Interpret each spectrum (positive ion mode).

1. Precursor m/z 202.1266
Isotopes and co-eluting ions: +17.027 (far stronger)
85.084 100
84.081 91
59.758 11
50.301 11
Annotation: Composition C9H17N2O3+; not identified further. The selected precursor is its M+1 isotope peak. Elutes at 843 s. Energy setting: 50.

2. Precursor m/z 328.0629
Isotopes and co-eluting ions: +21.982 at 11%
207.044 43 C6H11N2O4S+
159.832 19
111.064 17
110.071 28 C5H8N3+
84.081 46 C5H10N+
81.030 16
70.065 36 C4H8N+
60.044 100 C2H6NO+
Annotation: Likely formula C9H17N3O6S2 ([M+H]+, ion C9H18N3O6S2+). Class: Carboxylic acids and derivatives. This scan alone may not settle the call. (p = 0.93). Elutes at 865 s. Energy setting: 50.
Structure candidates for C9H17N3O6S2 [M+H]+, most likely first: NC(CSSCC(NC(=O)C(N)CO)C(=O)O)C(=O)O (in silico), p=15%; NC(CSSC(C(=O)C(N)CO)C(N)C(=O)O)C(=O)O, p=3%; NC(CSSCC(N)C(=O)NC(CO)C(=O)O)C(=O)O (in silico), p=3%; something else, p=79%

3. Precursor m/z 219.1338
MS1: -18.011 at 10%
86.097 52 C5H12N+
74.060 90 C3H8NO+
65.743 18
60.320 17
60.044 100 C2H6NO+
59.685 16
Annotation: Tentatively Serylleucine, CC(C)CC(NC(=O)C(N)CO)C(=O)O or a related isomer (C9H18N2O4, [M+H]+). Class: Carboxylic acids and derivatives. (p = 0.52). Elutes at 869 s. Energy setting: 50.
Structure candidates for C9H18N2O4 [M+H]+, most likely first: Serylleucine, CC(C)CC(NC(=O)C(N)CO)C(=O)O, p=52%; Leu-Ser, CC(C)CC(N)C(=O)NC(CO)C(=O)O, p=3%; something else, p=45%

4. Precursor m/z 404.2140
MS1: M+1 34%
317.856 14
129.103 18
84.081 100 C5H10N+
Annotation: Ion formula probably C16H30N5O7+. Another ion of the same compound would help confirm this. (p = 0.87). Elutes at 911 s. Energy setting: 50.

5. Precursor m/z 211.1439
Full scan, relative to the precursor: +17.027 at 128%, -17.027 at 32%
211.146 19 C11H19N2O2+ precursor
174.221 15
98.060 74 C5H8NO+
86.097 14 C5H12N+
72.081 23 C4H10N+
70.065 100 C4H8N+
Annotation: Likely formula C11H18N2O2 ([M+H]+, ion C11H19N2O2+). Class: Carboxylic acids and derivatives. (p = 0.86). Elutes at 939 s. Energy setting: 50.
Structure candidates for C11H18N2O2 [M+H]+, most likely first: Cyclo(proline-leucine), CC(C)CC1NC(=O)C2CCCN2C1=O, p=14%; something else, p=86%

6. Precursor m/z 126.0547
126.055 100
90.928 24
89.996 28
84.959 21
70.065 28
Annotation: Ion formula probably C6H8NO2+. The spectrum may be mixed. Elutes at 1031 s. Energy setting: 50.

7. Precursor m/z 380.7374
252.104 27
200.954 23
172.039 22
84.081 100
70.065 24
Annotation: Small ions: 84.081 C5H10N+, 70.065 C4H8N+. Possible markers: 84.081 (lysine or pipecolate immonium), 70.065 (proline immonium). Elutes at 1031 s. Energy setting: 50.

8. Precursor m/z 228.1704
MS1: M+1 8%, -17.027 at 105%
211.145 100
183.150 36
139.993 30
127.086 62 C6H11N2O+
112.075 28 C6H10NO+
99.092 45 C5H11N2+
84.081 89 C5H10N+
82.065 32 C5H8N+
72.081 61 C4H10N+
70.065 56 C4H8N+
Annotation: Composition C11H22N3O2+; not identified further. (p = 0.97). Elutes at 1051 s. Energy setting: 50.

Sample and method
Organism: Escherichia coli
Instrument: Thermo Orbitrap Exploris 240
This injection: material: culture supernatant; dose: 4x MIC; strain: clinical isolate; time: 4 h
Project: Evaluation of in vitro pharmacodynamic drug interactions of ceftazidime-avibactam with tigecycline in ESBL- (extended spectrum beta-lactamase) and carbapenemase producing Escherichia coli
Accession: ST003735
